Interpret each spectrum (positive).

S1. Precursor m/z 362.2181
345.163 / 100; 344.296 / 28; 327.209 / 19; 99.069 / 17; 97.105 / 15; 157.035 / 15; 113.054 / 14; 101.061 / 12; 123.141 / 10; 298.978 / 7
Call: The ion is C17H32NO7+. This scan alone may not settle the call. Some main peaks are unassigned, so the spectrum may be mixed. RT = 1.1 min

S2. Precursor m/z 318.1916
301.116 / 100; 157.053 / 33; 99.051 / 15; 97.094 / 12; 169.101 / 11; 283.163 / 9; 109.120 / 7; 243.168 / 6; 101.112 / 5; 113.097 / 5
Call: The ion is C15H28NO6+. This scan alone may not settle the call. Some main peaks are unassigned, so the spectrum may be mixed. RT = 1.4 min

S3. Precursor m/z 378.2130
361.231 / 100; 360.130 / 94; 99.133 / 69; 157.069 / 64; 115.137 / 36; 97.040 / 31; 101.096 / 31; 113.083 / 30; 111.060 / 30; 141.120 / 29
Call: Tentative composition C17H32NO8+. This scan alone may not settle the call. Some main peaks are unassigned, so the spectrum may be mixed. RT = 1.4 min

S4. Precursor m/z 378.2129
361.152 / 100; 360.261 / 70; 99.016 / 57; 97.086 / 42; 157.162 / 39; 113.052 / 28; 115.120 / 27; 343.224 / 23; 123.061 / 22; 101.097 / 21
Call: Tentative composition C17H32NO8+. This scan alone may not settle the call. Some main peaks are unassigned, so the spectrum may be mixed. RT = 1.7 min

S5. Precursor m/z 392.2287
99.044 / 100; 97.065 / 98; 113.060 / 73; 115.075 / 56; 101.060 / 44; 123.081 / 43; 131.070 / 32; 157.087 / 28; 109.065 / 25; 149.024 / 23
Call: Tentative composition C18H34NO8+. RT = 1.3 min.
Assigned peaks: 97.065: C6H9O+ | 99.044: C5H7O2+ | 101.060: C5H9O2+ | 109.065: C7H9O+ | 113.060: C6H9O2+ | 115.075: C6H11O2+ | 123.081: C8H11O+ | 131.070: C6H11O3+ | 149.024: C8H5O3+

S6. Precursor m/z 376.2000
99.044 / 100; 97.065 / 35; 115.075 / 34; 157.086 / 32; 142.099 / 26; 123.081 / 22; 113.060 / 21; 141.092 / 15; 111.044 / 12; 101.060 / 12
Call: Small ions: 157.086 C8H13O3+, 141.092 C8H13O2+, 123.081 C8H11O+, 111.044 C6H7O2+, 101.060 C5H9O2+. RT = 1.1 min

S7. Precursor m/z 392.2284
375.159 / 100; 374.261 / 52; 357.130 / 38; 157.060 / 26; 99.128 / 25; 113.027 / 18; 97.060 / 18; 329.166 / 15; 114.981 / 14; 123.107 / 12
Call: Unknown. RT = 1.0 min

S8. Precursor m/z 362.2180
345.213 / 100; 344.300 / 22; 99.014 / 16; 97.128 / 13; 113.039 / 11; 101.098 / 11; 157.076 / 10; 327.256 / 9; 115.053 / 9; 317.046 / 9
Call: Tentative composition C17H32NO7+. This scan alone may not settle the call. RT = 1.7 min

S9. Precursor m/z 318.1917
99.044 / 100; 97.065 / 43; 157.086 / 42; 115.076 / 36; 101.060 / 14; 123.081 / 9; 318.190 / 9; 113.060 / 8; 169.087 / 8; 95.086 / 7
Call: C15H28NO6+; most likely C15H24O6 as [M+NH4]+. No structure assigned. RT = 1.2 min.
Possible structures for C15H24O6 [M+NH4]+ (probability): 0.11 CC=COC1C(C2COC(C)(C)O2)OC2OC(C)(C)OC21 | 0.89 other
Assigned peaks: 95.086: C7H11+ | 97.065: C6H9O+ | 99.044: C5H7O2+ | 101.060: C5H9O2+ | 113.060: C6H9O2+ | 115.076: C6H11O2+ | 123.081: C8H11O+ (C7H17NO5 lost) | 157.086: C8H13O3+ (C7H15NO3 lost) | 169.087: C9H13O3+ (C6H15NO3 lost) | 318.190: C15H28NO6+ (precursor)

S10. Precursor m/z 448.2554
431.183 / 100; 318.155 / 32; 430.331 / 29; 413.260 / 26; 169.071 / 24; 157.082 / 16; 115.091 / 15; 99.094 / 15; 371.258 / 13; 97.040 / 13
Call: Small ions: 97.040 C4H5N2O+. RT = 1.2 min

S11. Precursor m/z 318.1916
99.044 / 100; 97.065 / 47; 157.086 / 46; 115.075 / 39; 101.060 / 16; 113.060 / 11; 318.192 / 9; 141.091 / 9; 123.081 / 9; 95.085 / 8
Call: C15H28NO6+; most likely C15H24O6 as [M+NH4]+. No structure assigned. RT = 1.4 min.
Possible structures for C15H24O6 [M+NH4]+ (probability): 0.11 CC=COC1C(C2COC(C)(C)O2)OC2OC(C)(C)OC21 | 0.89 other
Assigned peaks: 95.085: C7H11+ | 97.065: C6H9O+ | 99.044: C5H7O2+ | 101.060: C5H9O2+ | 113.060: C6H9O2+ | 115.075: C6H11O2+ | 123.081: C8H11O+ (C7H17NO5 lost) | 141.091: C8H13O2+ (C7H15NO4 lost) | 157.086: C8H13O3+ (C7H15NO3 lost) | 318.192: C15H28NO6+ (precursor)

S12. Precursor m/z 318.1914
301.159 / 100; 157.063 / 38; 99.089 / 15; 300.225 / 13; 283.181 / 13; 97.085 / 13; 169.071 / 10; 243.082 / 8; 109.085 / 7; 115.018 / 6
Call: The ion is C15H28NO6+. This scan alone may not settle the call. Some main peaks are unassigned, so the spectrum may be mixed. RT = 1.1 min

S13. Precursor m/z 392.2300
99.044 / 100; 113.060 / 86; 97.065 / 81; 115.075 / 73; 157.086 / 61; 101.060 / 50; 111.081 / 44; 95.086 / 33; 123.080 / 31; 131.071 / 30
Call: Small ions: 157.086 C8H13O3+, 131.071 C6H11O3+, 113.060 C6H9O2+, 111.081 C7H11O+, 101.060 C5H9O2+, 95.086 C7H11+. RT = 1.6 min

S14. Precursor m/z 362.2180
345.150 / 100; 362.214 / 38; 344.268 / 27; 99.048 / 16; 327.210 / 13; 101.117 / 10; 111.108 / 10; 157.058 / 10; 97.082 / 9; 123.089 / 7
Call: The ion is C17H32NO7+. This scan alone may not settle the call. Some main peaks are unassigned, so the spectrum may be mixed. RT = 0.9 min

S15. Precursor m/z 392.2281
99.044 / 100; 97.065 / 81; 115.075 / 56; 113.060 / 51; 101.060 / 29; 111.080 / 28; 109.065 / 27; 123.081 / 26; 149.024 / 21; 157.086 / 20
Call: Tentative composition C18H34NO8+. RT = 1.1 min.
Assigned peaks: 97.065: C6H9O+ | 99.044: C5H7O2+ | 101.060: C5H9O2+ | 109.065: C7H9O+ | 111.080: C7H11O+ | 113.060: C6H9O2+ | 115.075: C6H11O2+ | 123.081: C8H11O+ | 149.024: C8H5O3+ | 157.086: C8H13O3+

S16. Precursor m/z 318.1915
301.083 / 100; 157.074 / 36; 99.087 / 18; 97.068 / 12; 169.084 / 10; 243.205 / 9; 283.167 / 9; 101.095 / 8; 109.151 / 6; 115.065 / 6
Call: The ion is C15H28NO6+. This scan alone may not settle the call. Some main peaks are unassigned, so the spectrum may be mixed. RT = 0.8 min

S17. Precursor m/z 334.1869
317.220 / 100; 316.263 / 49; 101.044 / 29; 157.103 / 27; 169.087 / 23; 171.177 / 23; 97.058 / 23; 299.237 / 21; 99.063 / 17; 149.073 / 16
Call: Small ions: 169.087 C9H13O3+. RT = 1.2 min

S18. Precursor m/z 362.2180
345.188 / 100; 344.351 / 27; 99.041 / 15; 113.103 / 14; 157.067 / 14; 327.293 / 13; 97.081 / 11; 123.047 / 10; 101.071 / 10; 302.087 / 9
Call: The ion is C17H32NO7+. This scan alone may not settle the call. RT = 1.4 min

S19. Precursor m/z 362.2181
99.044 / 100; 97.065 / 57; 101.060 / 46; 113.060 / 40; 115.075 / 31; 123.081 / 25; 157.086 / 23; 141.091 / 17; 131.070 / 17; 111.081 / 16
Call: C17H32NO7+; most likely C17H28O7 as [M+NH4]+. No structure assigned. RT = 1.0 min.
Assigned peaks: 97.065: C6H9O+ | 99.044: C5H7O2+ | 101.060: C5H9O2+ | 111.081: C7H11O+ | 113.060: C6H9O2+ | 115.075: C6H11O2+ | 123.081: C8H11O+ | 131.070: C6H11O3+ | 141.091: C8H13O2+ | 157.086: C8H13O3+

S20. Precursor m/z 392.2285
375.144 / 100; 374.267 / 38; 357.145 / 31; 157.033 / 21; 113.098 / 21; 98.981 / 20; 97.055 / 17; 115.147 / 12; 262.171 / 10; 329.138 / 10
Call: Unassigned. RT = 0.8 min

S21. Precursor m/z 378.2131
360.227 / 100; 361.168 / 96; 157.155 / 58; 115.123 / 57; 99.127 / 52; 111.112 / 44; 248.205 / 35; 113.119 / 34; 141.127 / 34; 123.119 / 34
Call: Tentative composition C17H32NO8+. This scan alone may not settle the call. Some main peaks are unassigned, so the spectrum may be mixed. RT = 1.2 min

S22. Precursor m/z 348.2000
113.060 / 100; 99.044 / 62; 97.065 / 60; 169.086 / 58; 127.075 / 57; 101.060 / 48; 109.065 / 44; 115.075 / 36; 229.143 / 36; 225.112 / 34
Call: C16H30NO7+; most likely C16H26O7 as [M+NH4]+. No structure assigned. RT = 1.3 min.
Assigned peaks: 97.065: C6H9O+ | 99.044: C5H7O2+ | 101.060: C5H9O2+ | 109.065: C7H9O+ | 113.060: C6H9O2+ | 115.075: C6H11O2+ | 127.075: C7H11O2+ | 169.086: C9H13O3+ (C7H17NO4 lost) | 229.143: C12H21O4+ (C4H9NO3 lost)

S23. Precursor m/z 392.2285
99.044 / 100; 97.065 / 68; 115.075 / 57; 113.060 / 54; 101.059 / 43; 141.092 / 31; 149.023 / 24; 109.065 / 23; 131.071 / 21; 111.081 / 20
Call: Tentative composition C18H34NO8+. RT = 0.8 min.
Assigned peaks: 97.065: C6H9O+ | 99.044: C5H7O2+ | 101.059: C5H9O2+ | 109.065: C7H9O+ | 111.081: C7H11O+ | 113.060: C6H9O2+ | 115.075: C6H11O2+ | 131.071: C6H11O3+ | 141.092: C8H13O2+ | 149.023: C8H5O3+

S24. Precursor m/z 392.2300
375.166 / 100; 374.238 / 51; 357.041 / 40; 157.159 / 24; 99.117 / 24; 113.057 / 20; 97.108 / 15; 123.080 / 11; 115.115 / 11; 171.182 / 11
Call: Tentative composition C19H30N5O4+. This scan alone may not settle the call. RT = 1.6 min

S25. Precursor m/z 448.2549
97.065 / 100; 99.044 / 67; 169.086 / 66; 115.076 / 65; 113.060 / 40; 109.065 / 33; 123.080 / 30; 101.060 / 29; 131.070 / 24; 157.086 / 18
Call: Tentative composition C21H38NO9+. RT = 1.4 min.
Assigned peaks: 97.065: C6H9O+ | 99.044: C5H7O2+ | 101.060: C5H9O2+ | 109.065: C7H9O+ | 113.060: C6H9O2+ | 115.076: C6H11O2+ | 123.080: C8H11O+ | 131.070: C6H11O3+ | 157.086: C8H13O3+ | 169.086: C9H13O3+

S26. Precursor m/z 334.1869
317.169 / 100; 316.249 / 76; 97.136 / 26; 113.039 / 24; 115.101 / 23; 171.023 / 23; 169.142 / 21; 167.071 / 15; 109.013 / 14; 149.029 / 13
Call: Small ions: 113.039 C9H5+. RT = 1.5 min

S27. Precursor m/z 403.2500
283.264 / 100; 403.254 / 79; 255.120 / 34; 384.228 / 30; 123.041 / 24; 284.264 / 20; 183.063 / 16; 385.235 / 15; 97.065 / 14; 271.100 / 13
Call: No annotation. RT = 1.5 min

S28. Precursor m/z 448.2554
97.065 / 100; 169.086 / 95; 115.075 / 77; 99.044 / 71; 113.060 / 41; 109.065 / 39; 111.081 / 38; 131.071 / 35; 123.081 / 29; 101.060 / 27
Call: Tentative composition C21H38NO9+. RT = 1.2 min.
Assigned peaks: 97.065: C6H9O+ | 99.044: C5H7O2+ | 101.060: C5H9O2+ | 109.065: C7H9O+ | 111.081: C7H11O+ | 113.060: C6H9O2+ | 115.075: C6H11O2+ | 123.081: C8H11O+ | 131.071: C6H11O3+ | 169.086: C9H13O3+

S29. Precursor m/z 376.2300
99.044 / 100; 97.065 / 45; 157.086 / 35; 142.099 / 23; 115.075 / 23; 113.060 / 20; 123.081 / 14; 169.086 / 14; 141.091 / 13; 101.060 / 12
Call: Formula candidates: C16H35NNaO7+ (95% of fragment height). The first would be C16H35NO7 as [M+Na]+. Assuming C16H35NNaO7+: peaks explained: 169.086 C9H13O3+, 157.086 C8H13O3+, 141.091 C8H13O2+, 123.081 C8H11O+, 115.075 C6H11O2+, 113.060 C6H9O2+, 101.060 C5H9O2+, 99.044 C5H7O2+, 97.065 C6H9O+. RT = 1.4 min

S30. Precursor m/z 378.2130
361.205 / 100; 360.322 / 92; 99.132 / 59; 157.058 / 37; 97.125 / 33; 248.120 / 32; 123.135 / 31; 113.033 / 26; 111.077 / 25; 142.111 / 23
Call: Tentative composition C17H32NO8+. This scan alone may not settle the call. Some main peaks are unassigned, so the spectrum may be mixed. RT = 1.0 min

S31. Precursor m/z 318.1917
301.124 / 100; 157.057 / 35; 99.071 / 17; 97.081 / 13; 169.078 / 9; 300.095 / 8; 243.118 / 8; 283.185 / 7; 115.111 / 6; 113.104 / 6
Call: The ion is C15H28NO6+. This scan alone may not settle the call. Some main peaks are unassigned, so the spectrum may be mixed. RT = 1.2 min

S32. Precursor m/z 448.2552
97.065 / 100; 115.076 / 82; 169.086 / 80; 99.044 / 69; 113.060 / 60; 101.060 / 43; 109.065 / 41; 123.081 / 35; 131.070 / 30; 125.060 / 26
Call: Tentative composition C21H38NO9+. RT = 1.6 min.
Assigned peaks: 97.065: C6H9O+ | 99.044: C5H7O2+ | 101.060: C5H9O2+ | 109.065: C7H9O+ | 113.060: C6H9O2+ | 115.076: C6H11O2+ | 123.081: C8H11O+ | 125.060: C7H9O2+ | 131.070: C6H11O3+ | 169.086: C9H13O3+

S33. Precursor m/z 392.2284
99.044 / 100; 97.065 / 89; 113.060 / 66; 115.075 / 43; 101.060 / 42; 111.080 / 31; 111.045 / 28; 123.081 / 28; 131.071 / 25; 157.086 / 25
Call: Tentative composition C18H34NO8+. RT = 0.9 min.
Assigned peaks: 97.065: C6H9O+ | 99.044: C5H7O2+ | 101.060: C5H9O2+ | 111.045: C6H7O2+ | 111.080: C7H11O+ | 113.060: C6H9O2+ | 115.075: C6H11O2+ | 123.081: C8H11O+ | 131.071: C6H11O3+ | 157.086: C8H13O3+

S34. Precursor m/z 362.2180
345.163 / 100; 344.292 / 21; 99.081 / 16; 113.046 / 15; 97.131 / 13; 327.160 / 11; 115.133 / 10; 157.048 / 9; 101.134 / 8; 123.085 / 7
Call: The ion is C17H32NO7+. This scan alone may not settle the call. Some main peaks are unassigned, so the spectrum may be mixed. RT = 1.5 min

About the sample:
Acquired on: LTQ Velos ETD
Study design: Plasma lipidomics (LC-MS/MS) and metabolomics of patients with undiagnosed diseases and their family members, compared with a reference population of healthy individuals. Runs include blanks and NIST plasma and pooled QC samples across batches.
Run type: pooled QC
Method: LC-MS/MS lipidomics, positive mode
Title: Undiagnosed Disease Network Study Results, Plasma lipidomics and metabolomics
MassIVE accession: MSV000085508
